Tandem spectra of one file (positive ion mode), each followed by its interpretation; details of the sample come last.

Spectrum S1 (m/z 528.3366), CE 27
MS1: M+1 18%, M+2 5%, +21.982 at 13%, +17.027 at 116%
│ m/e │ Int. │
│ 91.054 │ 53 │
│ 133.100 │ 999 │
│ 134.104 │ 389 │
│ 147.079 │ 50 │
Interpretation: Best ion formula, uncertain: C32H47O6+. The selected precursor is its M+1 isotope peak. Retention time: 375 s.

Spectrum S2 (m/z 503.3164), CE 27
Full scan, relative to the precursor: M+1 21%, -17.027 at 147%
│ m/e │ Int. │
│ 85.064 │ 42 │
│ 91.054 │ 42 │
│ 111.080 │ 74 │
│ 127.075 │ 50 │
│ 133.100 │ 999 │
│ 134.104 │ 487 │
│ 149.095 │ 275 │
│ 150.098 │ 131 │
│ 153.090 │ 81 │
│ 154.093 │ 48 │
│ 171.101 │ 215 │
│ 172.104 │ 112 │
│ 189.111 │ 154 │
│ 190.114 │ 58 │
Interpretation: Likely CCCc1ccc(C2OC(C(O)CO)C3OC(c4ccc(CCC)cc4)OC(CCC)C3O2)cc1 (C29H40O6, [M+NH4]+). Class: Benzene and substituted derivatives. The selected precursor is its M+1 isotope peak. Retention time: 376 s.

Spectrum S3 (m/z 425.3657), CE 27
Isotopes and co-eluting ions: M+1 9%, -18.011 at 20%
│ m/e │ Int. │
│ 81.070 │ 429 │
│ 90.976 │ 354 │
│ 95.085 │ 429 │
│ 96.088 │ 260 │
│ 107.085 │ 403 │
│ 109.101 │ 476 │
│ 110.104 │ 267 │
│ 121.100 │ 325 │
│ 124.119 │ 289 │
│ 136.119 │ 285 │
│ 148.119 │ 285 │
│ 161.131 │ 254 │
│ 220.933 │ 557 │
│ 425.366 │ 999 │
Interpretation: Low-mass fragments fit 161.131 C12H17+, 121.100 C9H13+, 109.101 C8H13+, 107.085 C8H11+, 95.085 C7H11+, 81.070 C6H9+. No confident formula. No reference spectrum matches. Retention time: 376 s.

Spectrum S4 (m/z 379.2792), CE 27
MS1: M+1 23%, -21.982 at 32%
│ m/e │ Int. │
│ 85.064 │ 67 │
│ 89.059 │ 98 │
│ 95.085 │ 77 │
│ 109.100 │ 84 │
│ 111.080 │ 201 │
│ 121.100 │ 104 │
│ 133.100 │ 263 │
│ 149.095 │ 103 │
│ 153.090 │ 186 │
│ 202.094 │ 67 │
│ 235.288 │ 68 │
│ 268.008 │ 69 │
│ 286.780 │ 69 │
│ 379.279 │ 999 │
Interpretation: Low-mass fragments fit 133.100 C10H13+, 121.100 C9H13+, 109.100 C8H13+, 95.085 C7H11+, 89.059 C4H9O2+. Possible markers: 89.059 (polyethylene glycol unit). No confident formula. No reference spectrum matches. Retention time: 376 s.

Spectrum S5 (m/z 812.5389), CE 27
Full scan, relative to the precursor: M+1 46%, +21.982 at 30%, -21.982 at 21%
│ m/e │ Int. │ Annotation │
│ 184.072 │ 999 │ C5H15NO4P+ │
│ 629.468 │ 46 │  │
Interpretation: Tentatively CCCCCC=CCC1OC1CCCCCCCC(=O)OC(COC(=O)CCCCCCCCc1oc(CCC)c(C)c1C)COP(=O)([O-])OCC[N+](C)(C)C or a related isomer (C44H78NO10P, [M+H]+). Class: Glycerophospholipids. Retention time: 376 s.

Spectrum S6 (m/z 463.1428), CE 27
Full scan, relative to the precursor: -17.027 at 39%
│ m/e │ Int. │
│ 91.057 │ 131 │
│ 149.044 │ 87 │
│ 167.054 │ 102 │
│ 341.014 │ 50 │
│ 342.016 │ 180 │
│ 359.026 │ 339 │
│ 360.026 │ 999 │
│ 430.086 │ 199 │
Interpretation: Reads as siloxane background ion. This scan alone may not settle the call. Retention time: 376 s.

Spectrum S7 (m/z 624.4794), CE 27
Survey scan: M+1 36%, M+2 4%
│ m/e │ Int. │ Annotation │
│ 95.085 │ 190 │ C7H11+ │
│ 107.085 │ 154 │ C8H11+ │
│ 109.101 │ 147 │ C8H13+ │
│ 125.095 │ 189 │ C8H13O+ │
│ 133.100 │ 144 │ C10H13+ │
│ 135.116 │ 207 │ C10H15+ │
│ 139.111 │ 179 │ C9H15O+ │
│ 147.116 │ 157 │ C11H15+ │
│ 149.132 │ 209 │ C11H17+ │
│ 151.111 │ 288 │ C10H15O+ │
│ 161.131 │ 244 │ C12H17+ │
│ 195.137 │ 153 │ C12H19O2+ │
│ 277.214 │ 999 │ C18H29O2+ │
│ 295.225 │ 193 │ C18H31O3+ │
Interpretation: Best ion formula, uncertain: C36H66NO7+. Retention time: 376 s.

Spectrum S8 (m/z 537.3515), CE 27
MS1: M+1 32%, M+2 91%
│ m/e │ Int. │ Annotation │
│ 447.320 │ 53 │ C29H44NaO2+ │
│ 459.320 │ 251 │ C30H44NaO2+ │
│ 477.330 │ 999 │ C30H46NaO3+ │
│ 537.351 │ 164 │ precursor │
Interpretation: Best ion formula, uncertain: C32H50NaO5+. Retention time: 377 s.
Chance of each structure for C32H50O5 [M+Na]+: Alisol B 23-acetate, CC(=O)OC(CC(C)C1=C2CC(O)C3C4(C)CCC(=O)C(C)(C)C4CCC3(C)C2(C)CC1)C1OC1(C)C (37%) | Integracide B, C=C(CCC(C)C1CC=C2C3=C(C(O)C(OC(C)=O)C21C)C1(C)CC(O)C(O)C(C)(C)C1CC3)C(C)C (9%) | something else (54%)

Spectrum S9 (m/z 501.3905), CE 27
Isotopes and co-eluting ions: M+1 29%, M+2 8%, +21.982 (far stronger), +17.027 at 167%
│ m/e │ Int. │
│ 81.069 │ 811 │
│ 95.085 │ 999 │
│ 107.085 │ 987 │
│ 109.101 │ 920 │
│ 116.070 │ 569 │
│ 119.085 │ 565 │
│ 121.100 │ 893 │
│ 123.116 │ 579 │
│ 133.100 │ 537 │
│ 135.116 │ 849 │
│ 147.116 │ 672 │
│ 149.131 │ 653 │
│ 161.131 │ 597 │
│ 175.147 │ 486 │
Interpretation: Ranked ion formulas (unconfirmed): C27H53N2O6+, score 0.59. Under C27H53N2O6+: assigned ions: 175.147 C13H19+, 161.131 C12H17+, 149.131 C11H17+, 147.116 C11H15+, 135.116 C10H15+, 133.100 C10H13+, 123.116 C9H15+, 121.100 C9H13+, 119.085 C9H11+, 116.070 C5H10NO2+, 109.101 C8H13+, 107.085 C8H11+, 95.085 C7H11+, 81.069 C6H9+. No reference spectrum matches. Retention time: 377 s.

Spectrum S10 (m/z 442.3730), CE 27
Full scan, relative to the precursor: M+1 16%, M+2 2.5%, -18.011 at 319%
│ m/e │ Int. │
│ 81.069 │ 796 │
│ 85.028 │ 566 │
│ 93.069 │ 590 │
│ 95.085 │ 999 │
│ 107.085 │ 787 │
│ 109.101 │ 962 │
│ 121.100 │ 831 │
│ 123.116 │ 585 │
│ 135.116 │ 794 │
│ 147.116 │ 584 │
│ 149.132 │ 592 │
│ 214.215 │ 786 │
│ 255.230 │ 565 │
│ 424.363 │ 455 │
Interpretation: The ion is C30H49O2+. Class: Prenol lipids. The selected precursor is its M+1 isotope peak. Retention time: 377 s.

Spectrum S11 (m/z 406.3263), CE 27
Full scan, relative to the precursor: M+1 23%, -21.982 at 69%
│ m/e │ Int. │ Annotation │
│ 81.069 │ 41 │ C6H9+ │
│ 95.085 │ 47 │ C7H11+ │
│ 109.101 │ 40 │ C8H13+ │
│ 283.261 │ 356 │ C18H35O2+ │
│ 360.321 │ 999 │ C22H43NNaO+ │
│ 406.326 │ 529 │ precursor │
Interpretation: Best ion formula, uncertain: C23H45NNaO3+. This scan alone may not settle the call. Retention time: 377 s.
Chance of each structure for C23H45NO3 [M+Na]+: Serinolamide A, CCCCCCCCCCCCCC=CCCC(=O)N(C)C(CO)COC (25%) | something else (75%)

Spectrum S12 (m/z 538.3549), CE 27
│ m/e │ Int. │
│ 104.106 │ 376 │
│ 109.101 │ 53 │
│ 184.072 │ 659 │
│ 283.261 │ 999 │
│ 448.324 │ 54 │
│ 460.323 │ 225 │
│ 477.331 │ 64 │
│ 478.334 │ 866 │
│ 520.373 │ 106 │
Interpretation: Low-mass fragments fit 109.101 C8H13+, 104.106 C5H14NO+. Possible markers: 104.106 (choline). Ranked ion formulas (unconfirmed): C30H52NO5S+, score 0.39. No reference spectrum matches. The spectrum may be mixed. Retention time: 377 s.

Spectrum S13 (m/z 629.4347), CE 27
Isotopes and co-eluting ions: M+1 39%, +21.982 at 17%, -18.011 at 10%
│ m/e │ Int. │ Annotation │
│ 89.059 │ 60 │  │
│ 133.085 │ 66 │  │
│ 134.088 │ 15 │  │
│ 147.079 │ 22 │ C10H11O+ │
│ 177.111 │ 20 │  │
│ 195.097 │ 12 │ C9H16NaO3+ │
│ 311.292 │ 24 │ C20H39O2+ │
│ 317.206 │ 56 │ C18H30NaO3+ │
│ 333.201 │ 47 │ C18H30NaO4+ │
│ 335.217 │ 135 │ C18H32NaO4+ │
│ 398.875 │ 10 │  │
│ 457.326 │ 15 │  │
│ 529.347 │ 12 │ C30H50NaO6+ │
│ 629.434 │ 999 │ precursor │
Interpretation: Ion C36H62NaO7+, likely [M+Na]+ of C36H62O7; structure open. Retention time: 377 s.

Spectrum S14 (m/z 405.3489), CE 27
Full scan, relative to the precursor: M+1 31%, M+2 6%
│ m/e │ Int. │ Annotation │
│ 81.069 │ 150 │ C6H9+ │
│ 95.085 │ 291 │ C7H11+ │
│ 107.085 │ 189 │ C8H11+ │
│ 109.101 │ 201 │ C8H13+ │
│ 119.085 │ 144 │ C9H11+ │
│ 121.100 │ 186 │ C9H13+ │
│ 123.116 │ 155 │ C9H15+ │
│ 135.116 │ 152 │ C10H15+ │
│ 147.116 │ 155 │ C11H15+ │
│ 149.131 │ 153 │ C11H17+ │
│ 159.116 │ 214 │ C12H15+ │
│ 161.132 │ 176 │ C12H17+ │
│ 213.162 │ 145 │ C16H21+ │
│ 405.349 │ 999 │ precursor │
Interpretation: Best ion formula, uncertain: C30H45+. Retention time: 378 s.

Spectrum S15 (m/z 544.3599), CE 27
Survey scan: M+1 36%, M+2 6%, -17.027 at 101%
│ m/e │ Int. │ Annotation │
│ 127.075 │ 53 │ C7H11O2+ │
│ 133.100 │ 999 │ C10H13+ │
│ 147.080 │ 49 │ C10H11O+ │
│ 153.090 │ 147 │ C9H13O2+ │
│ 171.100 │ 84 │ C9H15O3+ │
│ 213.147 │ 99 │ C12H21O3+ │
│ 231.157 │ 53 │ C12H23O4+ │
Interpretation: Best ion formula, uncertain: C32H50NO6+. Retention time: 378 s.

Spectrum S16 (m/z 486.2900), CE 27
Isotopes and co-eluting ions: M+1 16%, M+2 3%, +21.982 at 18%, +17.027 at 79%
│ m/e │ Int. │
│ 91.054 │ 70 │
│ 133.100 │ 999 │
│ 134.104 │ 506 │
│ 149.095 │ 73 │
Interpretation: Tentatively CCCc1ccc(C2OC(C(O)CO)C3OC(c4ccc(CCC)cc4)OC(CCC)C3O2)cc1 (C29H40O6, [M+H]+). The selected precursor is its M+1 isotope peak. Retention time: 379 s.

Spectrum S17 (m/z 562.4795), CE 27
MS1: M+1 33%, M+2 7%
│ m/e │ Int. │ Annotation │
│ 142.946 │ 16 │  │
│ 219.173 │ 120 │ C15H23O+ │
│ 221.753 │ 16 │  │
│ 284.293 │ 395 │ C18H38NO+ │
│ 305.209 │ 18 │ C19H29O3+ │
│ 406.262 │ 19 │  │
│ 426.293 │ 19 │  │
│ 562.479 │ 999 │ precursor │
Interpretation: Best ion formula, uncertain: C35H64NO4+. This scan alone may not settle the call. Retention time: 379 s.

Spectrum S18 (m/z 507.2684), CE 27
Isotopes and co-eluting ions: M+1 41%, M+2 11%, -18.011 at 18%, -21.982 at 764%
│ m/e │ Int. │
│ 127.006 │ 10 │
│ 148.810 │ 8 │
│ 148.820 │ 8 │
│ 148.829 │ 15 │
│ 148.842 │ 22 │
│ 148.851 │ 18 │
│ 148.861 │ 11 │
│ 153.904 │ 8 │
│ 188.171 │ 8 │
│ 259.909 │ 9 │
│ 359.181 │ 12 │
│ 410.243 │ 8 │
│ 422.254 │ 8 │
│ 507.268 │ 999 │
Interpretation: Best ion formula, uncertain: C29H40NaO6+. This ion alone may not settle the call. Retention time: 380 s.

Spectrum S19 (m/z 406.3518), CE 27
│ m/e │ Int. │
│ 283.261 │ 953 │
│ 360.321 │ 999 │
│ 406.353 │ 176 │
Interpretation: Ranked ion formulas (unconfirmed): C22H48NO5+, score 0.14. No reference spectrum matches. The spectrum may be mixed. Retention time: 381 s.

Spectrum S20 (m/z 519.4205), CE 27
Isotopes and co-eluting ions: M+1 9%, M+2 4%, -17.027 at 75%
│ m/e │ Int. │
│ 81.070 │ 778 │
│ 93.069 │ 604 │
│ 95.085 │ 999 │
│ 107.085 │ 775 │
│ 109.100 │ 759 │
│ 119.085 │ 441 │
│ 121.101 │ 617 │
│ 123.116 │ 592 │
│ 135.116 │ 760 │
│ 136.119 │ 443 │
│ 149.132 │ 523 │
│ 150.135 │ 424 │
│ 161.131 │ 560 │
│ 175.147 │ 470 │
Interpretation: Ion C32H56NO4+, likely [M+NH4]+ of C32H52O4; structure open. The selected precursor is its M+1 isotope peak. Retention time: 381 s.

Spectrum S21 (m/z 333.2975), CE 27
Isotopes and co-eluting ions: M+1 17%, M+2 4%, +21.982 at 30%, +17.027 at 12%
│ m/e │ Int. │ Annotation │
│ 78.902 │ 84 │  │
│ 85.101 │ 999 │ C6H13+ │
│ 97.101 │ 121 │ C7H13+ │
│ 117.090 │ 237 │ C6H13O2+ │
│ 135.002 │ 84 │  │
│ 309.767 │ 90 │  │
│ 329.872 │ 97 │  │
Interpretation: Ion C19H41O4+, likely [M+H]+ of C19H40O4; structure open. This scan alone may not settle the call. Retention time: 381 s.

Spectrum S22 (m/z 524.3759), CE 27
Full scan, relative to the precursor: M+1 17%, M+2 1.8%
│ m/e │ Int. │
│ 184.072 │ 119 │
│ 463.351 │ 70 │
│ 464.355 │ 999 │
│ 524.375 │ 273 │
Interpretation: The ion is C32H52NaO4+. The selected precursor is its M+1 isotope peak. Retention time: 382 s.

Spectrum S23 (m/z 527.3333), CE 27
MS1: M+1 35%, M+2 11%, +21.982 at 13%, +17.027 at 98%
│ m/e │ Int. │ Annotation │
│ 91.054 │ 47 │ C7H7+ │
│ 133.100 │ 999 │ C10H13+ │
│ 147.080 │ 45 │ C10H11O+ │
Interpretation: Ion C32H47O6+, likely [M+H]+ of C32H46O6; structure open. Retention time: 383 s.

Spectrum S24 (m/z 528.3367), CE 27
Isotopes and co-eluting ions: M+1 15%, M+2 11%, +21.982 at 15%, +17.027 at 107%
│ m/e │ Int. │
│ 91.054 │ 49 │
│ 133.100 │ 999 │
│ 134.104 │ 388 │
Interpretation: Best ion formula, uncertain: C32H47O6+. The selected precursor is its M+1 isotope peak. Retention time: 383 s.

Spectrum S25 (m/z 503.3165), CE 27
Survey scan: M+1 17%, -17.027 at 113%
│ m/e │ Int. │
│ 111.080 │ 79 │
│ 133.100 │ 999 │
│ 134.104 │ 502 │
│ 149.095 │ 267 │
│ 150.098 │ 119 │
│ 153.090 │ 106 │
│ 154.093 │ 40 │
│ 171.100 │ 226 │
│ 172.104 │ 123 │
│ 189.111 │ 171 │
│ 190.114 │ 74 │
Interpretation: Likely CCCc1ccc(C2OC(C(O)CO)C3OC(c4ccc(CCC)cc4)OC(CCC)C3O2)cc1 (C29H40O6, [M+NH4]+). Class: Benzene and substituted derivatives. The selected precursor is its M+1 isotope peak. Retention time: 383 s.

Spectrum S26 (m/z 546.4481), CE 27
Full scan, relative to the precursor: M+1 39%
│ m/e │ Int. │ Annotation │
│ 81.069 │ 649 │ C6H9+ │
│ 93.069 │ 468 │ C7H9+ │
│ 95.085 │ 704 │ C7H11+ │
│ 105.069 │ 375 │ C8H9+ │
│ 107.085 │ 477 │ C8H11+ │
│ 109.101 │ 499 │ C8H13+ │
│ 119.085 │ 450 │ C9H11+ │
│ 121.100 │ 671 │ C9H13+ │
│ 133.100 │ 999 │ C10H13+ │
│ 135.116 │ 574 │ C10H15+ │
│ 147.116 │ 760 │ C11H15+ │
│ 149.131 │ 591 │ C11H17+ │
│ 159.116 │ 424 │ C12H15+ │
│ 161.131 │ 456 │ C12H17+ │
Interpretation: Best ion formula, uncertain: C34H60NO4+. Retention time: 384 s.

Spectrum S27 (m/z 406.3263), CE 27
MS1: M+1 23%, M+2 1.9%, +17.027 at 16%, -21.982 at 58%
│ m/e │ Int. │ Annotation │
│ 283.261 │ 770 │ C18H35O2+ │
│ 360.321 │ 999 │ C22H43NNaO+ │
│ 406.326 │ 543 │ precursor │
Interpretation: Best ion formula, uncertain: C23H45NNaO3+. This scan alone may not settle the call. Retention time: 384 s.
Chance of each structure for C23H45NO3 [M+Na]+: Serinolamide A, CCCCCCCCCCCCCC=CCCC(=O)N(C)C(CO)COC (19%) | something else (81%)

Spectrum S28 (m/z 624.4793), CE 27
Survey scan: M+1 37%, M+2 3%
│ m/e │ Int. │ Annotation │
│ 81.070 │ 152 │ C6H9+ │
│ 93.070 │ 139 │ C7H9+ │
│ 95.085 │ 144 │ C7H11+ │
│ 109.101 │ 130 │ C8H13+ │
│ 125.095 │ 171 │ C8H13O+ │
│ 139.111 │ 129 │ C9H15O+ │
│ 147.116 │ 184 │ C11H15+ │
│ 151.111 │ 235 │ C10H15O+ │
│ 161.131 │ 275 │ C12H17+ │
│ 189.111 │ 174 │ C9H17O4+ │
│ 226.951 │ 129 │  │
│ 259.203 │ 187 │ C18H27O+ │
│ 277.214 │ 999 │ C18H29O2+ │
│ 295.225 │ 217 │ C18H31O3+ │
Interpretation: Best ion formula, uncertain: C36H66NO7+. Retention time: 384 s.

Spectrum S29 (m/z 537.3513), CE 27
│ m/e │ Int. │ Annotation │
│ 447.319 │ 46 │ C29H44NaO2+ │
│ 459.320 │ 207 │ C30H44NaO2+ │
│ 477.331 │ 999 │ C30H46NaO3+ │
│ 477.364 │ 45 │  │
Interpretation: Best ion formula, uncertain: C32H50NaO5+. The spectrum may be mixed. Retention time: 385 s.
Chance of each structure for C32H50O5 [M+Na]+: Alisol B 23-acetate, CC(=O)OC(CC(C)C1=C2CC(O)C3C4(C)CCC(=O)C(C)(C)C4CCC3(C)C2(C)CC1)C1OC1(C)C (37%) | Integracide B, C=C(CCC(C)C1CC=C2C3=C(C(O)C(OC(C)=O)C21C)C1(C)CC(O)C(O)C(C)(C)C1CC3)C(C)C (9%) | something else (54%)

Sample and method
Species: Helicoverpa armigera
Acquired on: Thermo Fusion Tribrid Orbitrap
Study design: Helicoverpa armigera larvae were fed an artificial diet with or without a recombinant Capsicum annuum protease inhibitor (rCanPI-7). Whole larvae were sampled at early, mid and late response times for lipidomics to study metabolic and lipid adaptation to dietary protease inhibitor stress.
Sample: medium: artificial diet; treatment: artificial diet with rCanPI-7 protease inhibitor; method: positive mode; time: late response (48 h); material: whole larvae
Data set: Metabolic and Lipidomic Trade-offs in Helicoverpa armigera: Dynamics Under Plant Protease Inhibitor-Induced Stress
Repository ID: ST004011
